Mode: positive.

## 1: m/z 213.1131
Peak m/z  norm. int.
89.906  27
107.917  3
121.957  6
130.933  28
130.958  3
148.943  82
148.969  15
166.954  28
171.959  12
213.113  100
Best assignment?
Reads as inorganic or metal-containing ion. A better scan would help confirm this. (p = 0.78). RT = 15.9 min

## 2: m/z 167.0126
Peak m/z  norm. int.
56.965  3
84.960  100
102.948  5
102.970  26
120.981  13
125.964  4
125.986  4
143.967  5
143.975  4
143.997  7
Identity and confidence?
Reads as inorganic or metal-containing ion. (p = 0.80). RT = 16.1 min

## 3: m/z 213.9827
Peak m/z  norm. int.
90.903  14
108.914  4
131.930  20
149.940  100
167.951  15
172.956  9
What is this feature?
Reads as inorganic or metal-containing ion. (p = 0.80). RT = 16.8 min

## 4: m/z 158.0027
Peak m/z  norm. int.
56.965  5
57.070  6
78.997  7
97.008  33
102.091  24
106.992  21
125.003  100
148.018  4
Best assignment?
Unassigned. RT = 16.8 min

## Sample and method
Listed for the study as a whole: Synechococcus, environmental samples
Instrument: Q Exactive
Preparation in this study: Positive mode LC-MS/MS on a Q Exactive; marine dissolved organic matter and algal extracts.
Sample: method: positive mode MS/MS, Q Exactive
Data set: DOM Interlab-LCMS 2021 - lab22
Keywords: interlab study, DOM
MassIVE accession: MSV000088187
